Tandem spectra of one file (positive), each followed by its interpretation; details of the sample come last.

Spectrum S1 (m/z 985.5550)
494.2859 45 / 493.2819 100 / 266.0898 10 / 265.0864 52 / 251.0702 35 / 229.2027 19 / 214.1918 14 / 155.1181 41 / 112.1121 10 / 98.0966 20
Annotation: Best ion formula, uncertain: C56H73N8O8+. RT 2.5 min.
Peaks: 251.0702: C16H11O3+; 229.2027: C11H25N4O+; 214.1918: C11H24N3O+; 155.1181: C8H15N2O+; 112.1121: C7H14N+; 98.0966: C6H12N+

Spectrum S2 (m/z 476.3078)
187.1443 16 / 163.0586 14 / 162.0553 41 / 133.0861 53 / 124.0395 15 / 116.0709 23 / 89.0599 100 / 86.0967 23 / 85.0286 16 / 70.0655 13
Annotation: Best ion formula, uncertain: C20H46NO11+. RT 2.5 min.
Peaks: 162.0553: C9H8NO2+; 133.0861: C6H13O3+; 89.0599: C4H9O2+; 85.0286: C4H5O2+

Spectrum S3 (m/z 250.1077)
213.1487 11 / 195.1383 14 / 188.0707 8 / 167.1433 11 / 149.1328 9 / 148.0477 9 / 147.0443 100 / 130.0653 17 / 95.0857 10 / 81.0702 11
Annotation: Best ion formula, uncertain: C13H16NO4+. RT 2.5 min.
Peaks: 188.0707: C11H10NO2+ loss of C2H6O2; 147.0443: C9H7O2+; 130.0653: C9H8N+; 95.0857: C7H11+; 81.0702: C6H9+

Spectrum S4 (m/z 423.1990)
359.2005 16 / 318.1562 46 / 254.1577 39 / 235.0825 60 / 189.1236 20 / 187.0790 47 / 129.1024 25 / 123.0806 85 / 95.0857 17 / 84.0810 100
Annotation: C18H35N2O5S2+; most likely C18H34N2O5S2 as [M+H]+. No structure assigned. RT 2.5 min.
Peaks: 359.2005: C17H31N2O4S+ loss of CH4OS; 318.1562: C15H28NO2S2+; 254.1577: C14H24NOS+; 235.0825: C10H19O2S2+; 189.1236: C8H17N2O3+; 187.0790: C9H15O2S+; 129.1024: C6H13N2O+; 123.0806: C8H11O+; 95.0857: C7H11+; 84.0810: C5H10N+

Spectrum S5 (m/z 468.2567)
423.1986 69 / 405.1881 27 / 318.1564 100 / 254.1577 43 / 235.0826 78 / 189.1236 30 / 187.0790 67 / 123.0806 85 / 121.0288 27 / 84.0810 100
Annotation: Precursor loses C2H7N to 423.1986. Fragments with one fitting formula: 123.0806 C8H11O+, 84.0810 C5H10N+. Tentative formulas, best first: C20H42N3O5S2+, score 0.10. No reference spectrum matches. RT 2.6 min.

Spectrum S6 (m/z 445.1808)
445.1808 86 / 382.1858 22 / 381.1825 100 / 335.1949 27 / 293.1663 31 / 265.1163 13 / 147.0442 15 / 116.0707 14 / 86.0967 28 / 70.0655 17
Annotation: C18H34N2NaO5S2+; most likely C18H34N2O5S2 as [M+Na]+. No structure assigned. Class: Carboxylic acids and derivatives. This ion alone may not settle the call. RT 2.6 min.
Peaks: 445.1808: C18H34N2NaO5S2+ precursor; 381.1825: C17H30N2NaO4S+ loss of CH4OS; 335.1949: C16H28N2NaO4+; 293.1663: C14H26N2NaOS+; 265.1163: C11H18N2NaO4+; 147.0442: C9H7O2+; 116.0707: C5H10NO2+; 86.0967: C5H12N+; 70.0655: C4H8N+

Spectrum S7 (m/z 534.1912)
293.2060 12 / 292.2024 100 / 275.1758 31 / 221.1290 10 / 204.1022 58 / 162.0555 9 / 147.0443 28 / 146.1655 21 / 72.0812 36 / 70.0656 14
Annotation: C25H32N3O8S+; most likely C25H31N3O8S as [M+H]+. No structure assigned. RT 2.6 min.
Peaks: 292.2024: C16H26N3O2+; 275.1758: C16H23N2O2+; 221.1290: C12H17N2O2+; 204.1022: C12H14NO2+; 162.0555: C9H8NO2+; 147.0443: C9H7O2+; 146.1655: C7H20N3+; 72.0812: C4H10N+; 70.0656: C4H8N+

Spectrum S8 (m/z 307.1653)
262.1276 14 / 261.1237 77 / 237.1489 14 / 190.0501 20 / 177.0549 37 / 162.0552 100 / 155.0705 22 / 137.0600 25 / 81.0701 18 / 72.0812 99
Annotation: Best ion formula, uncertain: C16H23N2O4+. This scan alone may not settle the call. RT 2.6 min.
Peaks: 261.1237: C14H17N2O3+ loss of C2H6O; 237.1489: C14H21O3+ loss of C2H2N2O; 190.0501: C10H8NO3+; 177.0549: C10H9O3+; 162.0552: C9H8NO2+; 155.0705: C8H11O3+; 137.0600: C8H9O2+; 81.0701: C6H9+; 72.0812: C4H10N+

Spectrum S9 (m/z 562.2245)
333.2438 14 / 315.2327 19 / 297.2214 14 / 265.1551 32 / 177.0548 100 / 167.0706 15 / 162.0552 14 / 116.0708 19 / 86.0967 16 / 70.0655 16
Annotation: Fragments with one fitting formula: 167.0706 C9H11O3+, 116.0708 C5H10NO2+, 86.0967 C5H12N+, 70.0655 C4H8N+. Tentative formulas, best first: C23H36N3O13+, score 0.19. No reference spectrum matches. RT 2.6 min.

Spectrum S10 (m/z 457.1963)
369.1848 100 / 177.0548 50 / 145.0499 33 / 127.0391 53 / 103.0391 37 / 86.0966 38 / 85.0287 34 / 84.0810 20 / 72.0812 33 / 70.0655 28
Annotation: Best ion formula, uncertain: C24H29N2O7+. This scan alone may not settle the call. RT 2.6 min.
Ranked candidates for C24H28N2O7 [M+H]+: COc1cc(C2c3cc(O)c(OC)cc3C=C(C(=O)O)C2C(=O)NCCCCN)ccc1O (in silico) 0.10; none of these 0.90
Peaks: 177.0548: C10H9O3+; 145.0499: C6H9O4+; 127.0391: C6H7O3+; 103.0391: C4H7O3+; 86.0966: C5H12N+; 85.0287: C4H5O2+; 84.0810: C5H10N+; 72.0812: C4H10N+; 70.0655: C4H8N+

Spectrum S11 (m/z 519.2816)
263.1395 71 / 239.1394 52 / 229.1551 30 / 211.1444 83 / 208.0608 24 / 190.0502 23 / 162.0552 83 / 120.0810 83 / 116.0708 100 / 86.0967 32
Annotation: C26H39N4O7+; most likely C26H38N4O7 as [M+H]+. No structure assigned. This scan alone may not settle the call. RT 2.7 min.
Peaks: 263.1395: C14H19N2O3+; 239.1394: C12H19N2O3+; 229.1551: C11H21N2O3+; 211.1444: C11H19N2O2+; 208.0608: C10H10NO4+; 190.0502: C10H8NO3+; 162.0552: C9H8NO2+; 120.0810: C8H10N+; 116.0708: C5H10NO2+; 86.0967: C5H12N+

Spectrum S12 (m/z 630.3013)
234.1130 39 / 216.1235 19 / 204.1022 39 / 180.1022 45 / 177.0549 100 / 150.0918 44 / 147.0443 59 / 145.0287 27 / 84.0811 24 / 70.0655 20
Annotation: C32H44N3O10+; most likely C32H43N3O10 as [M+H]+. No structure assigned. RT 2.7 min.
Peaks: 234.1130: C13H16NO3+; 216.1235: C10H18NO4+; 204.1022: C12H14NO2+; 180.1022: C10H14NO2+; 177.0549: C10H9O3+; 150.0918: C9H12NO+; 147.0443: C9H7O2+; 145.0287: C9H5O2+; 84.0811: C5H10N+; 70.0655: C4H8N+

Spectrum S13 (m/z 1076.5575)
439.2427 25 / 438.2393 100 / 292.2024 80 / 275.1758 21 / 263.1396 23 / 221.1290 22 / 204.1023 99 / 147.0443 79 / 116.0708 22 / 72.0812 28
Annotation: Fragments with one fitting formula: 116.0708 C5H10NO2+, 72.0812 C4H10N+. No confident formula. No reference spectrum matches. RT 2.7 min.

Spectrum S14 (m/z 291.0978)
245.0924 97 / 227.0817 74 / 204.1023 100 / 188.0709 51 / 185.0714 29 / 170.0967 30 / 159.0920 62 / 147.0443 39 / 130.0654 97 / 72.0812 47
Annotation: Tentatively Malonyltryptophan, O=C(O)CC(=O)NC(Cc1c[nH]c2ccccc12)C(=O)O (C14H14N2O5, [M+H]+). RT 2.7 min.
Ranked candidates for C14H14N2O5 [M+H]+: Malonyltryptophan, O=C(O)CC(=O)NC(Cc1c[nH]c2ccccc12)C(=O)O 0.66; none of these 0.34
Peaks: 245.0924: C13H13N2O3+ loss of CH2O2; 227.0817: C13H11N2O2+ loss of CH2O2 + H2O; 204.1023: C12H14NO2+ loss of C2HNO3; 188.0709: C11H10NO2+; 185.0714: C11H9N2O+; 170.0967: C12H12N+; 159.0920: C10H11N2+; 147.0443: C9H7O2+; 130.0654: C9H8N+; 72.0812: C4H10N+

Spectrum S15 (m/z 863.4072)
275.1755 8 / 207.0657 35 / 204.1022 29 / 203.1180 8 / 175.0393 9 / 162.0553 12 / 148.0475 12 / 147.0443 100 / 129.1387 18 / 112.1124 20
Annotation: Fragments with one fitting formula: 129.1387 C7H17N2+, 112.1124 C7H14N+. No confident formula. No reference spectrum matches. RT 2.7 min.

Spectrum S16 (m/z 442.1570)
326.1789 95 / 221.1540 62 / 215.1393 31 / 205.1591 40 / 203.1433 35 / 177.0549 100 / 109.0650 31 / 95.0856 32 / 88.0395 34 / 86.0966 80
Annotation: Fragments with one fitting formula: 109.0650 C7H9O+, 95.0856 C7H11+, 88.0395 C3H6NO2+, 86.0966 C5H12N+. No confident formula. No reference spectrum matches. RT 2.7 min.

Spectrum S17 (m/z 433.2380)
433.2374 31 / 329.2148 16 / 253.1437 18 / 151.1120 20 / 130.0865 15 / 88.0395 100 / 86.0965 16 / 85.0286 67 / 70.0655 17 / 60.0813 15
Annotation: Fragments with one fitting formula: 151.1120 C10H15O+, 130.0865 C6H12NO2+, 88.0395 C3H6NO2+, 86.0965 C5H12N+, 85.0286 C4H5O2+, 70.0655 C4H8N+, 60.0813 C3H10N+. Tentative formulas, best first: C20H37N2O6S+, score 0.13. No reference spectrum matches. RT 2.7 min.

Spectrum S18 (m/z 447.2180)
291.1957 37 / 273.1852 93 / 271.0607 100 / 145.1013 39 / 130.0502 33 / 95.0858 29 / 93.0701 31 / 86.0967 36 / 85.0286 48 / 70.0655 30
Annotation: Fragments with one fitting formula: 145.1013 C11H13+, 130.0502 C5H8NO3+, 95.0858 C7H11+, 93.0701 C7H9+, 86.0967 C5H12N+, 85.0286 C4H5O2+, 70.0655 C4H8N+. No confident formula. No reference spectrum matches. RT 2.7 min.

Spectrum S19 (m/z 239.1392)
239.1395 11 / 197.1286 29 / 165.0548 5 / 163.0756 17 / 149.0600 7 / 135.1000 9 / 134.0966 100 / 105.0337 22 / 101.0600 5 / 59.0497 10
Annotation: Best ion formula, uncertain: C12H19N2O3+. RT 2.8 min.
Peaks: 239.1395: C12H19N2O3+ precursor; 197.1286: C10H17N2O2+ loss of C2H2O; 165.0548: C9H9O3+ loss of C3H10N2; 163.0756: C10H11O2+ loss of C2H8N2O; 149.0600: C9H9O2+ loss of C3H10N2O; 134.0966: C9H12N+; 105.0337: C7H5O+; 101.0600: C5H9O2+; 59.0497: C3H7O+

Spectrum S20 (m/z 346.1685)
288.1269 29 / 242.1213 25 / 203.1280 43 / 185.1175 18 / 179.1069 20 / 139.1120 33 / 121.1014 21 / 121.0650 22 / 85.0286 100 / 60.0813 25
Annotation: Best ion formula, uncertain: C16H28NO5S+. This ion alone may not settle the call. RT 2.8 min.
Peaks: 288.1269: C13H22NO4S+ loss of C3H6O; 242.1213: C12H20NO2S+; 203.1280: C10H19O4+; 185.1175: C10H17O3+; 179.1069: C11H15O2+; 139.1120: C9H15O+; 121.1014: C9H13+; 121.0650: C8H9O+; 85.0286: C4H5O2+; 60.0813: C3H10N+

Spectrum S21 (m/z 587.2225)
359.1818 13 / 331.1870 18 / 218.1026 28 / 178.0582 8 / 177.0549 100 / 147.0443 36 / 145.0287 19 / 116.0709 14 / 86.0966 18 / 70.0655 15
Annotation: Fragments with one fitting formula: 116.0709 C5H10NO2+, 86.0966 C5H12N+, 70.0655 C4H8N+. No confident formula. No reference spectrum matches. RT 2.8 min.

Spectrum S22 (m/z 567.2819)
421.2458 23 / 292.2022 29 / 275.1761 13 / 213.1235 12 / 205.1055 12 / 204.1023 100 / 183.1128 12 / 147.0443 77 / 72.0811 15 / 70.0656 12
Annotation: Fragments with one fitting formula: 72.0811 C4H10N+, 70.0656 C4H8N+. Tentative formulas, best first: C30H39N4O7+, score 0.13. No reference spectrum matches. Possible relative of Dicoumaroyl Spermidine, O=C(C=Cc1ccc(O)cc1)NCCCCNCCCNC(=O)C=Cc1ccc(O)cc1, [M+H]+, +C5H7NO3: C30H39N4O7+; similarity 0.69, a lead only. RT 2.8 min.

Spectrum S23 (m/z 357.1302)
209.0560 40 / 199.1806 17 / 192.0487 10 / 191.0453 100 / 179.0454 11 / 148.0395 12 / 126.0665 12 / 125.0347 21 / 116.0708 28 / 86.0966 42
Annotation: Fragments with one fitting formula: 126.0665 C5H8N3O+, 125.0347 C5H5N2O2+, 116.0708 C5H10NO2+, 86.0966 C5H12N+. Tentative formulas, best first: C15H21N2O8+, score 0.40. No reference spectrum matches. RT 2.8 min.

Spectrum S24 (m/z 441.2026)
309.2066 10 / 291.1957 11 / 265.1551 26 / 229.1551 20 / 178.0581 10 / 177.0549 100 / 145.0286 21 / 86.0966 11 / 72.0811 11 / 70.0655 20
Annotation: [M+H]+ of C24H28N2O6, probably Diferuloyl putrescine, COc1cc(C=CC(=O)NCCCCNC(=O)C=Cc2ccc(O)c(OC)c2)ccc1O. RT 2.8 min.
Ranked candidates for C24H28N2O6 [M+H]+: Diferuloyl putrescine, COc1cc(C=CC(=O)NCCCCNC(=O)C=Cc2ccc(O)c(OC)c2)ccc1O 0.79; COc1cc(C=CC(=O)N(CCCCN)C(=O)C=Cc2ccc(O)c(OC)c2)ccc1O 0.05; COc1cc(C=CC(=O)NCCCCNC(=O)C=Cc2cccc(O)c2OC)ccc1O 0.04; none of these 0.12
Peaks: 265.1551: C14H21N2O3+ (*NCCCCNC(=O)C=Cc1ccc(O)c(OC)c1); 229.1551: C11H21N2O3+; 177.0549: C10H9O3+ feruloyl acylium; 145.0286: C9H5O2+; 86.0966: C5H12N+; 72.0811: C4H10N+; 70.0655: C4H8N+

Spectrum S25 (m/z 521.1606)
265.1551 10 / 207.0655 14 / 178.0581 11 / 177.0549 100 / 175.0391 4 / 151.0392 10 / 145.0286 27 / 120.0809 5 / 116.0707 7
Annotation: C24H29N2O9S+; most likely C24H28N2O9S as [M+H]+. No structure assigned. This scan alone may not settle the call. RT 2.8 min.
Ranked candidates for C24H28N2O9S [M+H]+: COc1cc(C=CC(=O)NCCCCNC(=O)C=Cc2ccc(OS(=O)(=O)O)c(OC)c2)ccc1O (in silico) 0.12; none of these 0.88
Peaks: 265.1551: C14H21N2O3+; 207.0655: C11H11O4+; 177.0549: C10H9O3+; 175.0391: C10H7O3+; 151.0392: C8H7O3+; 145.0286: C9H5O2+; 120.0809: C8H10N+; 116.0707: C5H10NO2+

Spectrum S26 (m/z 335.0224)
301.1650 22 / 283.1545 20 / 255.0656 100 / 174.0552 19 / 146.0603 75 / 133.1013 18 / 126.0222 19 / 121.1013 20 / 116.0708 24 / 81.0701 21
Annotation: Best ion formula, uncertain: C15H11O7S+. Much of the strong signal is not assigned to this ion. RT 2.8 min.

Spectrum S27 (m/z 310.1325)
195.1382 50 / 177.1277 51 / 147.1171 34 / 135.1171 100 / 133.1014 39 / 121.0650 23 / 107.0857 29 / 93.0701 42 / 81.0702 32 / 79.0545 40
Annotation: Fragments with one fitting formula: 147.1171 C11H15+, 135.1171 C10H15+, 133.1014 C10H13+, 121.0650 C8H9O+, 107.0857 C8H11+, 93.0701 C7H9+, 81.0702 C6H9+, 79.0545 C6H7+. Tentative formulas, best first: C15H21ClN3O2+, score 0.21. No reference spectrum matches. RT 2.9 min.

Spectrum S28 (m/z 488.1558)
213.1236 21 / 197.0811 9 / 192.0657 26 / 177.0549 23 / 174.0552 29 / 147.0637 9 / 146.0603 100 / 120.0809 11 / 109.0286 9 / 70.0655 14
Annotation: C24H26NO10+; most likely C24H25NO10 as [M+H]+. No structure assigned. RT 2.9 min.
Peaks: 197.0811: C10H13O4+; 192.0657: C10H10NO3+; 177.0549: C10H9O3+; 174.0552: C10H8NO2+; 146.0603: C9H8NO+; 120.0809: C8H10N+; 109.0286: C6H5O2+; 70.0655: C4H8N+

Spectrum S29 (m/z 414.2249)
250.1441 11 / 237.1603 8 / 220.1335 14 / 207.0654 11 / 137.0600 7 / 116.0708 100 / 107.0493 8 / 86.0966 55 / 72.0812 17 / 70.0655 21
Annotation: Best ion formula, uncertain: C19H32N3O7+. This scan alone may not settle the call. RT 2.9 min.
Peaks: 250.1441: C14H20NO3+; 237.1603: C13H21N2O2+; 220.1335: C13H18NO2+; 207.0654: C11H11O4+; 137.0600: C8H9O2+; 116.0708: C5H10NO2+; 107.0493: C7H7O+; 86.0966: C5H12N+; 72.0812: C4H10N+; 70.0655: C4H8N+

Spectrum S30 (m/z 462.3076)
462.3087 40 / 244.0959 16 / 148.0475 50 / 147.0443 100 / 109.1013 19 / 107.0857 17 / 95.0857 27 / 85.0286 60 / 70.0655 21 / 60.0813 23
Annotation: Fragments with one fitting formula: 109.1013 C8H13+, 107.0857 C8H11+, 95.0857 C7H11+, 85.0286 C4H5O2+, 70.0655 C4H8N+, 60.0813 C3H10N+. No confident formula. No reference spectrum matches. RT 2.9 min.

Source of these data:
Source: Mus musculus
Mass spectrometer: Q Exactive
Method: C18 positive mode DDA Q Exactive
Material: feces
Project: Maternal Infant Mouse Antibiotics
